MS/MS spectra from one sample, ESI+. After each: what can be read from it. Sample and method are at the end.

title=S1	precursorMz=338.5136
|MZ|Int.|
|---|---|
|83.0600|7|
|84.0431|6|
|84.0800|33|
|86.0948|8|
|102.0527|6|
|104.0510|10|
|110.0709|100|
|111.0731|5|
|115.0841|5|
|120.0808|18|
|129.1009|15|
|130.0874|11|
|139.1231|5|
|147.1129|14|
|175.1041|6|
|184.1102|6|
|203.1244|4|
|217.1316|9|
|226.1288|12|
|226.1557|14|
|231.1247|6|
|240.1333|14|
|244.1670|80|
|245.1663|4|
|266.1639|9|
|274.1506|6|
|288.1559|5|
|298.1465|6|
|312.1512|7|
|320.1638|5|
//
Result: Small ions: 120.0808 C8H10N+, 84.0800 C5H10N+, 83.0600 C4H7N2+. Often a marker: 120.0808 (phenylalanine immonium), 84.0800 (lysine or pipecolate immonium); isomers are possible. Formula: undetermined. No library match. Retention time: 2.2 min.

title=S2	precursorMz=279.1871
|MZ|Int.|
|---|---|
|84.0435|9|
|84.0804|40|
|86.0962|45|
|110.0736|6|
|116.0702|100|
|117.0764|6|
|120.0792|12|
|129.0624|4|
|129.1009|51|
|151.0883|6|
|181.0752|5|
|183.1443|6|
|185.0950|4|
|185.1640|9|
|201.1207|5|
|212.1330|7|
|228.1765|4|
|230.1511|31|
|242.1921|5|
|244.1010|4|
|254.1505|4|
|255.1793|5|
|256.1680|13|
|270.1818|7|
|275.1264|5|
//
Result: Best ion formula, uncertain: C19H23N2+. A better scan would help confirm this. Much of the strong signal is not assigned to this ion. Retention time: 2.2 min.

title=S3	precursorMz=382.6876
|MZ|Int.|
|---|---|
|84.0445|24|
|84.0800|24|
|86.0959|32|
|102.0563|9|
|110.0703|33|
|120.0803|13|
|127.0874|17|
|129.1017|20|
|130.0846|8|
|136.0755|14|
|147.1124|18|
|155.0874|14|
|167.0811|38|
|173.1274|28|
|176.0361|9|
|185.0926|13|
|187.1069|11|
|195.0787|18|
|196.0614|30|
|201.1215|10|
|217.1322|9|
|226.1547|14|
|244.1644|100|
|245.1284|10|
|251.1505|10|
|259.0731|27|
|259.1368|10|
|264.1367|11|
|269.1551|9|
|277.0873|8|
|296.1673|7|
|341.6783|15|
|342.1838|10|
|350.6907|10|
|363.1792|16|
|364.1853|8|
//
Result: Small ions: 127.0874 C6H11N2O+, 120.0803 C8H10N+, 86.0959 C5H12N+, 84.0800 C5H10N+, 84.0445 C4H6NO+. Often a marker: 86.0959 (leucine or isoleucine immonium), 84.0800 (lysine or pipecolate immonium), 84.0445 (glutamate or glutamine fragment); isomers are possible. Formula: undetermined. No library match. Retention time: 2.2 min.

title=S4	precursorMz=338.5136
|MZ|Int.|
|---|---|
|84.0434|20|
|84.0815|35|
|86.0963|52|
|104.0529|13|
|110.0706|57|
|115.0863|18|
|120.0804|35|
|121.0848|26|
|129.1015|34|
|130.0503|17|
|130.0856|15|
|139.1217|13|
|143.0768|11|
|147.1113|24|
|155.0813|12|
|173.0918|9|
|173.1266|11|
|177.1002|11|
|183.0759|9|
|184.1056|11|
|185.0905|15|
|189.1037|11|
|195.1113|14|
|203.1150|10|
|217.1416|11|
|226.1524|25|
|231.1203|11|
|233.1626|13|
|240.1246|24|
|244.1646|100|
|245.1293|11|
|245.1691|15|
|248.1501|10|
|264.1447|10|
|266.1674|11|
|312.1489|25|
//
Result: Small ions: 121.0848 C5H13O3+, 120.0804 C8H10N+, 115.0863 C5H11N2O+, 86.0963 C5H12N+, 84.0815 C5H10N+. Often a marker: 120.0804 (phenylalanine immonium), 86.0963 (leucine or isoleucine immonium), 84.0815 (lysine or pipecolate immonium); isomers are possible. Formula: undetermined. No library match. Retention time: 2.3 min.

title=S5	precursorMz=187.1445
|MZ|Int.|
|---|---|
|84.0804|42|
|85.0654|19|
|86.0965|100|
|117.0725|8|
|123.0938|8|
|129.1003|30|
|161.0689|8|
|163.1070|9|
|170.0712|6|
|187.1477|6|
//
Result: Ion C9H19N2O2+, likely [M+H]+ of C9H18N2O2; structure open. A better scan would help confirm this. Retention time: 2.3 min.
Annotated peaks: 84.0804 C5H10N+; 85.0654 C5H9O+; 86.0965 C5H12N+

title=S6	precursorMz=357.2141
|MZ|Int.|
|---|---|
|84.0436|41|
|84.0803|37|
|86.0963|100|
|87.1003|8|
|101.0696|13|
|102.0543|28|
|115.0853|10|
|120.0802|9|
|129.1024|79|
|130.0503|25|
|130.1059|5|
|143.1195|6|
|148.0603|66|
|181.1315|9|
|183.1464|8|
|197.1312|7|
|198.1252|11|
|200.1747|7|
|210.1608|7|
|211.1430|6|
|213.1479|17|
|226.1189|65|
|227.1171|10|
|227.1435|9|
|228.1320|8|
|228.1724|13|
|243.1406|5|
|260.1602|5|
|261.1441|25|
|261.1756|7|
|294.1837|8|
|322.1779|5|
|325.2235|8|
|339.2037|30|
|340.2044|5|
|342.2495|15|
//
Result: Ion C16H29N4O5+, likely [M+H]+ of C16H28N4O5; structure open. Retention time: 2.3 min.
Annotated peaks: 84.0436 C4H6NO+; 84.0803 C5H10N+; 86.0963 C5H12N+; 101.0696 C4H9N2O+; 102.0543 C4H8NO2+; 115.0853 C5H11N2O+; 120.0802 C8H10N+; 129.1024 C6H13N2O+; 130.0503 C5H8NO3+; 148.0603 C5H10NO4+; 200.1747 C10H22N3O+; 211.1430 C11H19N2O2+; 213.1479 C12H21O3+; 226.1189 C10H16N3O3+; 227.1171 C14H15N2O+; 228.1320 C10H18N3O3+; 260.1602 C11H22N3O4+; 261.1441 C11H21N2O5+; 339.2037 C16H27N4O4+

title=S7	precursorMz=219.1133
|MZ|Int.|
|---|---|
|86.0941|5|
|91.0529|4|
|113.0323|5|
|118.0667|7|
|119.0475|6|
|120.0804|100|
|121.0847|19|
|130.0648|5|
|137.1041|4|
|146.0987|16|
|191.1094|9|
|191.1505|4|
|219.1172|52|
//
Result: Tentative formulas, best first: C12H15N2O2+ (44% of fragment height). The first would be C12H14N2O2 as [M+H]+. Assuming C12H15N2O2+: assigned ions: 130.0648 C9H8N+, 120.0804 C8H10N+, 119.0475 C8H7O+, 91.0529 C7H7+. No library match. Retention time: 2.3 min.

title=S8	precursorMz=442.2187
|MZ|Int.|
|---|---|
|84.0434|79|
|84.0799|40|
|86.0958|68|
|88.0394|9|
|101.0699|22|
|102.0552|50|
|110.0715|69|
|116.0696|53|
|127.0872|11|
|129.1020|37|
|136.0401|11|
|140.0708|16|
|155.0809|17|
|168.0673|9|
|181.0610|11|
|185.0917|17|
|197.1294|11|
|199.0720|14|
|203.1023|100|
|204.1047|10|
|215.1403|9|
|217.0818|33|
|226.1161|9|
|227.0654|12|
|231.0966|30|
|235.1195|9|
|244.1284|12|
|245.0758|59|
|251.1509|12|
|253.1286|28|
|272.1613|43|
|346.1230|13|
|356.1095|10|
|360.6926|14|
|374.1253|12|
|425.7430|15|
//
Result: Small ions: 140.0708 C7H10NO2+, 127.0872 C6H11N2O+, 116.0696 C5H10NO2+, 102.0552 C4H8NO2+, 101.0699 C4H9N2O+, 88.0394 C3H6NO2+, 86.0958 C5H12N+, 84.0799 C5H10N+. Often a marker: 86.0958 (leucine or isoleucine immonium), 84.0799 (lysine or pipecolate immonium); isomers are possible. Tentative formulas, best first: C20H32N3O8+ (94% of fragment height). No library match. Retention time: 2.3 min.

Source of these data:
Organism listed for the study: Homo sapiens
MS platform: maXis
Preparation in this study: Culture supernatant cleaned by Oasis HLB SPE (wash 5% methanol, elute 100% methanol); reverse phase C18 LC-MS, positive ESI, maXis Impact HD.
Sample metadata: material: culture supernatant; setting: aerobic; method: C18 reverse phase, positive ESI, maXis Impact HD; strain: Streptococcus sp. SR1; medium: brain heart infusion broth; extract: SPE, 100% methanol elution
Dataset: HMP cultures full set
Repository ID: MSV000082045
